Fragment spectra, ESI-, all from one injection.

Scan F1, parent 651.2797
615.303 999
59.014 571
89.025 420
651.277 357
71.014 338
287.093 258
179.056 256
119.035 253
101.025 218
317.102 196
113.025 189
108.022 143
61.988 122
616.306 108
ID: Mass differences fit HCl to 615.303. Low-mass fragments fit 113.025 C5H5O3-, 101.025 C4H5O3-, 89.025 C3H5O3-, 71.014 C3H3O2-, 59.014 C2H3O2-. Energy setting: 27.5.

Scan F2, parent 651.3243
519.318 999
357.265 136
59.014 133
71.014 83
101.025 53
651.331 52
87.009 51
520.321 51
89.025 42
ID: Low-mass fragments fit 101.025 C4H5O3-, 87.009 C3H3O3-, 71.014 C3H3O2-, 59.014 C2H3O2-. Energy setting: 27.5.

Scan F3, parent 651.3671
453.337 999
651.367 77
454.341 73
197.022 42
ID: Tentative composition C36H56ClO8-. Energy setting: 27.5.
Candidates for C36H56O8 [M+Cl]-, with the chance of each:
CC1(C)CCC2(C(=O)OC3OC(CO)C(O)C(O)C3O)CCC3(C)C(=CC=C4C5(C)CCC(O)C(C)(C)C5CCC43C)C2C1, p=0.11
CC1=C2C3=CCC4C5(C)CCC(O)C(C)(C)C5CCC4(C)C3(C)CCC2(C(=O)OC2OC(CO)C(O)C(O)C2O)CCC1C, p=0.03
something else, p=0.86
Peak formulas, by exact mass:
651.367 precursor
197.022 C6H10ClO5-

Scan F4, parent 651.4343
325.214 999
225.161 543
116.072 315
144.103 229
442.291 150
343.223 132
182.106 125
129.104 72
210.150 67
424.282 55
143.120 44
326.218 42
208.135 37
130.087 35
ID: Tentative composition C34H59N4O8-. Energy setting: 27.5.
Peak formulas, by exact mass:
442.291 C22H40N3O6-
424.282 C22H38N3O5-
343.223 C17H31N2O5-
325.214 C17H29N2O4-
225.161 C12H21N2O2-
210.150 C12H20NO2-
182.106 C9H14N2O2-•
144.103 C7H14NO2-
143.120 C7H15N2O-
129.104 C6H13N2O-
116.072 C5H10NO2-

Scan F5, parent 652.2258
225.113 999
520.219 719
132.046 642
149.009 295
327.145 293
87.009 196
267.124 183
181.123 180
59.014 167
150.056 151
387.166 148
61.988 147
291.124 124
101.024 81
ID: Tentative formulas, best first: C30H38NO15- (score 0.67, explains 97%). Assuming C30H38NO15-: fragment formulas: 520.219 C26H34NO10-, 387.166 C18H27O9-, 327.145 C16H23O7-, 291.124 C16H19O5-, 267.124 C14H19O5-, 225.113 C12H17O4-, 181.123 C11H17O2-, 150.056 C8H8NO2-, 149.009 C4H5O6-, 132.046 C8H6NO-, 101.024 C4H5O3-, 87.009 C3H3O3-, 59.014 C2H3O2-. Energy setting: 27.5.

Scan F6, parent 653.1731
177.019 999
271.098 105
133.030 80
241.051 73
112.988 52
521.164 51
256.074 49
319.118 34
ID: Tentative composition C29H33O17-. Energy setting: 27.5.
Peak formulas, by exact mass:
271.098 C16H15O4-
241.051 C14H9O4-
177.019 C9H5O4-
133.030 C8H5O2-
112.988 C4HO4-

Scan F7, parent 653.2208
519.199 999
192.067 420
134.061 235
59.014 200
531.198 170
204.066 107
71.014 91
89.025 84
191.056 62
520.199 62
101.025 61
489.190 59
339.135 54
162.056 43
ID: Low-mass fragments fit 101.025 C4H5O3-, 89.025 C3H5O3-, 71.014 C3H3O2-, 59.014 C2H3O2-. Tentative formulas, best first: C29H37N2O15- (score 0.12, explains 96%). Energy setting: 27.5.

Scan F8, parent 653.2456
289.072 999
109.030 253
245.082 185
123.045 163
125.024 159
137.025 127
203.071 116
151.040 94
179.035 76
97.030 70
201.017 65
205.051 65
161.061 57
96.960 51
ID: Tentative composition C31H41O15-. Energy setting: 27.5.
Peak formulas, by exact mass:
289.072 C15H13O6-
245.082 C14H13O4-
205.051 C11H9O4-
203.071 C12H11O3-
179.035 C9H7O4-
161.061 C10H9O2-
151.040 C8H7O3-
137.025 C7H5O3-
125.024 C6H5O3-
123.045 C7H7O2-
109.030 C6H5O2-
97.030 C5H5O2-

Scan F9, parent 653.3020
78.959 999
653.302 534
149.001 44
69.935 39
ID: Tentative composition C33H51O9P2-. Energy setting: 27.5.
Peak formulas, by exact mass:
653.302 precursor
149.001 C4H6O4P-
78.959 O3P-

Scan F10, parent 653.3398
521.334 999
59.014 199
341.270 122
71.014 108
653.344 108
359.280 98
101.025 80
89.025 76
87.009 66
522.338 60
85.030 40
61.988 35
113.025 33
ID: Tentative formulas, best first: C30H53O15- (score 0.85, explains 91%). Assuming C30H53O15-: fragment formulas: 521.334 C26H49O10-, 359.280 C20H39O5-, 341.270 C20H37O4-, 101.025 C4H5O3-, 89.025 C3H5O3-, 87.009 C3H3O3-, 85.030 C4H5O2-, 71.014 C3H3O2-, 59.014 C2H3O2-. Energy setting: 27.5.

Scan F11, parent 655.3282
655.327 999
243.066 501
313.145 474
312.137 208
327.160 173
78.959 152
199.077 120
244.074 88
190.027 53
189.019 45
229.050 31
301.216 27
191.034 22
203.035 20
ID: Tentative composition C40H47O8-. Energy setting: 27.5.
Peak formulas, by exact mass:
655.327 precursor
327.160 C20H23O4-
313.145 C19H21O4-
312.137 C19H20O4-•
244.074 C14H12O4-•
243.066 C14H11O4-
229.050 C13H9O4-
199.077 C13H11O2-
191.034 C10H7O4-
190.027 C10H6O4-•

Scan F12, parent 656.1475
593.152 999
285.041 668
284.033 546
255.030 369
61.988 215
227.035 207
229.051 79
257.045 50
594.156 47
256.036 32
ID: Tentative formulas, best first: C27H30NO18- (score 0.90, explains 92%). Assuming C27H30NO18-: main product ions: 285.041 C15H9O6-, 257.045 C14H9O5-, 229.051 C13H9O4-, 227.035 C13H7O4-. Energy setting: 27.5.

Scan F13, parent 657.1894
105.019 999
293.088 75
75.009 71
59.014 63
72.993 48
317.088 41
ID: Tentative composition C25H37O20-. Energy setting: 27.5.
Peak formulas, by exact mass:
317.088 C13H17O9-
293.088 C11H17O9-
105.019 C3H5O4-
75.009 C2H3O3-
72.993 C2HO3-
59.014 C2H3O2-

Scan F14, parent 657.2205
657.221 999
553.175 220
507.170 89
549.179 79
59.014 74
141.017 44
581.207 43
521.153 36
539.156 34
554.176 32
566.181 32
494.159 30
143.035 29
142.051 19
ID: Low-mass fragments fit 142.051 C6H8NO3-, 59.014 C2H3O2-. Energy setting: 27.5.

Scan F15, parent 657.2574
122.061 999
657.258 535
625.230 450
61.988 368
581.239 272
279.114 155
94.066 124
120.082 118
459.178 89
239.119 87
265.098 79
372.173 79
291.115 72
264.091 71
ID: Mass differences fit CH4O to 625.230. Low-mass fragments fit 122.061 C7H8NO-, 120.082 C8H10N-, 94.066 C6H8N-. Energy setting: 27.5.

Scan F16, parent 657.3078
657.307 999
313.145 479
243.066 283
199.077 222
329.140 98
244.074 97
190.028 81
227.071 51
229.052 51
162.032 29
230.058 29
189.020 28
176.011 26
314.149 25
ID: Tentative formulas, best first: C39H45O9- (score 0.58, explains 94%). The first would be C39H46O9 as [M-H]-. Assuming C39H45O9-: main product ions: 329.140 C19H21O5-, 313.145 C19H21O4-, 243.066 C14H11O4-, 229.052 C13H9O4-, 227.071 C14H11O3-, 199.077 C13H11O2-. Energy setting: 27.5.

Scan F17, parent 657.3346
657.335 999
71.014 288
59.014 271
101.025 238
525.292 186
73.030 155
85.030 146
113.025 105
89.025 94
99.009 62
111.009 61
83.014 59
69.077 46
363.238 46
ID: Mass differences fit C5H8O4 to 525.292. Tentative formulas, best first: C29H53O16- (score 0.86, explains 96%). Assuming C29H53O16-: main product ions: 525.292 C24H45O12-, 363.238 C18H35O7-, 113.025 C5H5O3-, 111.009 C5H3O3-, 101.025 C4H5O3-, 99.009 C4H3O3-, 89.025 C3H5O3-, 85.030 C4H5O2-, 83.014 C4H3O2-, 73.030 C3H5O2-, 71.014 C3H3O2-, 59.014 C2H3O2-. Energy setting: 27.5.

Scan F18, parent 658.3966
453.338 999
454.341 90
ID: Tentative formulas, best first: C37H56NO9- (score 0.64, explains 92%). The first would be C37H57NO9 as [M-H]-. Energy setting: 27.5.

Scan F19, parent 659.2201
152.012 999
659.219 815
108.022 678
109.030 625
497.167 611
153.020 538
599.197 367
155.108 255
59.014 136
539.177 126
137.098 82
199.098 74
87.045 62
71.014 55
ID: Tentative composition C29H39O17-. Energy setting: 27.5.
Peak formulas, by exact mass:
659.219 precursor
599.197 C27H35O15-
539.177 C25H31O13-
497.167 C23H29O12-
199.098 C10H15O4-
155.108 C9H15O2-
153.020 C7H5O4-
152.012 C7H4O4-•
137.098 C9H13O-
109.030 C6H5O2-
108.022 C6H4O2-•
87.045 C4H7O2-
71.014 C3H3O2-
59.014 C2H3O2-

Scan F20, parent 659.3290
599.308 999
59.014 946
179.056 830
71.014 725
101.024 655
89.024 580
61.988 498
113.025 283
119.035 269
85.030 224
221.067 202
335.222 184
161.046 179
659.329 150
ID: Tentative composition C32H51O14-. Energy setting: 27.5.
Peak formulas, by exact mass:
659.329 precursor
599.308 C30H47O12-
335.222 C20H31O4-
221.067 C8H13O7-
179.056 C6H11O6-
161.046 C6H9O5-
119.035 C4H7O4-
113.025 C5H5O3-
101.024 C4H5O3-
89.024 C3H5O3-
85.030 C4H5O2-
71.014 C3H3O2-
59.014 C2H3O2-

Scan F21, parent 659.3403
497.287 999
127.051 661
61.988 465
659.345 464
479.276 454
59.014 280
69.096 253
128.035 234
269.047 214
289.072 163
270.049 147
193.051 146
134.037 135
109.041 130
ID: Mass differences fit C6H10O5 to 497.287, C6H12O6 to 479.276. Low-mass fragments fit 128.035 C5H6NO3-, 127.051 C5H7N2O2-, 109.041 C5H5N2O-, 59.014 C2H3O2-. Tentative formulas, best first: C31H51N2O13- (score 0.36, explains 91%). Energy setting: 27.5.

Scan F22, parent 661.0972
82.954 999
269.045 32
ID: Reads as inorganic or metal-containing ion. Energy setting: 27.5.

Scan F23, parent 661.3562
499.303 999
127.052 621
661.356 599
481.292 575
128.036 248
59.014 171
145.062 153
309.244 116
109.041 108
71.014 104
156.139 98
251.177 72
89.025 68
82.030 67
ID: Mass differences fit C6H10O5 to 499.303, C6H12O6 to 481.292. Low-mass fragments fit 156.139 C9H18NO-, 145.062 C5H9N2O3-, 128.036 C5H6NO3-, 127.052 C5H7N2O2-, 109.041 C5H5N2O-, 89.025 C3H5O3-, 82.030 C4H4NO-, 71.014 C3H3O2-, 59.014 C2H3O2-. Tentative formulas, best first: C31H53N2O13- (score 0.22, explains 97%). Energy setting: 27.5.

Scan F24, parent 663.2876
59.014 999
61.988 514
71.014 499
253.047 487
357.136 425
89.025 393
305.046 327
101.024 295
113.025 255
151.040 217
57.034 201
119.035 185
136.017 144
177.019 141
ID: Tentative composition C30H47O16-. Energy setting: 27.5.
Peak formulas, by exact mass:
357.136 C20H21O6-
177.019 C9H5O4-
151.040 C8H7O3-
136.017 C7H4O3-•
119.035 C4H7O4-
113.025 C5H5O3-
101.024 C4H5O3-
89.025 C3H5O3-
71.014 C3H3O2-
59.014 C2H3O2-
57.034 C3H5O-

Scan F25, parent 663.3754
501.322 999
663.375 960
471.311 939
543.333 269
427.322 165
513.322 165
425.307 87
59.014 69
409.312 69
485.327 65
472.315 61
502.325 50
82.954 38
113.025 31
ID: [M-H]- of C36H56O11; a weak lead is Ilexsaponin A1, CC1CCC2(C(=O)OC3OC(CO)C(O)C(O)C3O)CCC3(C)C(=CCC4C5(C)CCC(O)C(C)(C(=O)O)C5CCC43C)C2C1(C)O or something close to it. Class: Prenol lipids. Energy setting: 27.5.
Peak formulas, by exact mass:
663.375 precursor
543.333 C32H47O7-
513.322 C31H45O6-
501.322 C30H45O6-
485.327 C30H45O5-
471.311 C29H43O5-
427.322 C28H43O3-
425.307 C28H41O3-
409.312 C28H41O2-
59.014 C2H3O2-

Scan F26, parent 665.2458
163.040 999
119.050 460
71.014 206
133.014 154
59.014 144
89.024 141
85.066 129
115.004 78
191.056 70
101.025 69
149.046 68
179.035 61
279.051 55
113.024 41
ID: Ion C32H41O15-, likely [M-H]- of C32H42O15; structure open. Energy setting: 27.5.
Peak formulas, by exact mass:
279.051 C13H11O7-
191.056 C7H11O6-
179.035 C9H7O4-
163.040 C9H7O3-
149.046 C5H9O5-
133.014 C4H5O5-
119.050 C8H7O-
115.004 C4H3O4-
113.024 C5H5O3-
101.025 C4H5O3-
89.024 C3H5O3-
85.066 C5H9O-
71.014 C3H3O2-
59.014 C2H3O2-

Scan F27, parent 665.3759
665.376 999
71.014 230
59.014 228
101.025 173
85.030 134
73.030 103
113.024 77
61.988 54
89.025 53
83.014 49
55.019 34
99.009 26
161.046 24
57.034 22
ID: Tentative composition C32H57O14-. Energy setting: 27.5.
Peak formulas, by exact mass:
665.376 precursor
161.046 C6H9O5-
113.024 C5H5O3-
101.025 C4H5O3-
99.009 C4H3O3-
89.025 C3H5O3-
85.030 C4H5O2-
83.014 C4H3O2-
73.030 C3H5O2-
71.014 C3H3O2-
59.014 C2H3O2-
57.034 C3H5O-
55.019 C3H3O-

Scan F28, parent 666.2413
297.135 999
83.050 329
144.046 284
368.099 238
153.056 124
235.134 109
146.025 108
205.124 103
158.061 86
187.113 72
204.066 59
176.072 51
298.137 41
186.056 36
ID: Tentative composition C33H40N5O6S2-. Class: Peptidomimetics. Energy setting: 27.5.
Peak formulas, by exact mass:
235.134 C14H19O3-
205.124 C13H17O2-
204.066 C11H10NO3-
187.113 C13H15O-
176.072 C10H10NO2-
158.061 C10H8NO-
153.056 C8H9O3-
144.046 C9H6NO-
83.050 C5H7O-

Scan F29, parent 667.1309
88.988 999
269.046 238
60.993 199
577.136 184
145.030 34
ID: Tentative composition C32H27O16-. Energy setting: 27.5.
Peak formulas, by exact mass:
577.136 C30H25O12-
269.046 C15H9O5-
88.988 C2HO4-
60.993 CHO3-

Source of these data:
Source given for the study: Clematis chinensis
Mass spectrometer: Q Exactive
Project: Reference metabolome of Clematis chinensis, several tissues, redundant spectra removed
